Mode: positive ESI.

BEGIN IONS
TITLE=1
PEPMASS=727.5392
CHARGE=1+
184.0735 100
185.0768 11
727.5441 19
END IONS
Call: Best ion formula, uncertain: C40H76N2O7P+. Another ion of the same compound would help confirm this. (p = 0.65). RT 489 s.
Peak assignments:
- 727.5441 = C40H76N2O7P+ precursor
- 184.0735 = C5H15NO4P+

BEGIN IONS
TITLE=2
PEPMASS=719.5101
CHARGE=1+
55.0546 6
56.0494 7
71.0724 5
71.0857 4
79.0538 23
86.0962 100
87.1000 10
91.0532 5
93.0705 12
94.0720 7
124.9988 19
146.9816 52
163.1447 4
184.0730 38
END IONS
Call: Probably SM 34:4;O2, C39H73N2O6P, as [M+Na]+. (p = 0.81). RT 491 s.
Peak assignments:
- 146.9816 = C2H5NaO4P+
- 93.0705 = C7H9+
- 91.0532 = C7H7+
- 86.0962 = C5H12N+
- 79.0538 = C6H7+
- 71.0857 = C5H11+
- 56.0494 = C3H6N+
- 55.0546 = C4H7+

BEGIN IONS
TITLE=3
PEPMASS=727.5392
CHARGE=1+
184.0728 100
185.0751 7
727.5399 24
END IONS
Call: Best ion formula, uncertain: C40H76N2O7P+. Another ion of the same compound would help confirm this. (p = 0.67). RT 491 s.
Peak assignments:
- 727.5399 = C40H76N2O7P+ precursor
- 184.0728 = C5H15NO4P+

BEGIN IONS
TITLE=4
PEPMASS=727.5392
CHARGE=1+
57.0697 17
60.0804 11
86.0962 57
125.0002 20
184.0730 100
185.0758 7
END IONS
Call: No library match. No formula scored well. Fragments with one fitting formula: 86.0962 C5H12N+, 60.0804 C3H10N+, 57.0697 C4H9+. RT 491 s.

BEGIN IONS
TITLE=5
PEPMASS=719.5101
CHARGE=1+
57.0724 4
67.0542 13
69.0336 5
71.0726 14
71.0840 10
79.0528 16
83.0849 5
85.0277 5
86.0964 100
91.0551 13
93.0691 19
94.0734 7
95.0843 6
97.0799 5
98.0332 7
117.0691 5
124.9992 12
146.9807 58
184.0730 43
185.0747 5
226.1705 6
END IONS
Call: Probably SM 34:4;O2, C39H73N2O6P, as [M+Na]+. (p = 0.81). RT 494 s.
Peak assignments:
- 146.9807 = C2H5NaO4P+
- 117.0691 = C9H9+
- 95.0843 = C7H11+
- 93.0691 = C7H9+
- 86.0964 = C5H12N+
- 85.0277 = C4H5O2+
- 83.0849 = C6H11+
- 69.0336 = C4H5O+
- 67.0542 = C5H7+

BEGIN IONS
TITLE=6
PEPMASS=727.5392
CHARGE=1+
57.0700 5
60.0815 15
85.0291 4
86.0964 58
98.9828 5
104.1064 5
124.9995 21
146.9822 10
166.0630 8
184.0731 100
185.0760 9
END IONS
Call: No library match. No formula scored well. Fragments with one fitting formula: 104.1064 C5H14NO+, 86.0964 C5H12N+, 60.0815 C3H10N+, 57.0700 C4H9+. RT 489 s.

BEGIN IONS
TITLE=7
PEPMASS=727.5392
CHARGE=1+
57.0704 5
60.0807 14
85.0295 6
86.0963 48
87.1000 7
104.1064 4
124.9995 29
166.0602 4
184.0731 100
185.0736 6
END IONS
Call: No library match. No formula scored well. Fragments with one fitting formula: 86.0963 C5H12N+, 60.0807 C3H10N+. RT 492 s.

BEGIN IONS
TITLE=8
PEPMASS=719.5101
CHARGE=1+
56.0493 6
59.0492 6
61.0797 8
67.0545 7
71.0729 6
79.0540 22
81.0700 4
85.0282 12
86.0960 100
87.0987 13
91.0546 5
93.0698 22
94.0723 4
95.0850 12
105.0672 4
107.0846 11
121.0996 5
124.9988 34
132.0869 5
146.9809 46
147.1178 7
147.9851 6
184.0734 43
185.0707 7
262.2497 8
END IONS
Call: Probably SM 34:4;O2, C39H73N2O6P, as [M+Na]+. (p = 0.81). RT 496 s.
Peak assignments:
- 262.2497 = C16H33NNa+
- 146.9809 = C2H5NaO4P+
- 107.0846 = C8H11+
- 95.0850 = C7H11+
- 93.0698 = C7H9+
- 91.0546 = C7H7+
- 86.0960 = C5H12N+
- 85.0282 = C4H5O2+
- 81.0700 = C6H9+
- 79.0540 = C6H7+
- 67.0545 = C5H7+
- 59.0492 = C3H7O+
- 56.0493 = C3H6N+

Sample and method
Organism or sample type: Tunicata
Mass spectrometer: 6545 Q-TOF LC/MS
Preparation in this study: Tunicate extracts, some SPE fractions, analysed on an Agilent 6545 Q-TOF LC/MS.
Material: tunicate
Method: Agilent 6545 Q-TOF LC/MS
Project: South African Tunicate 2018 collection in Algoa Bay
Tags: tunicate, Didemnum, lissoclinum, Proteobacteria, Natural Product, South African
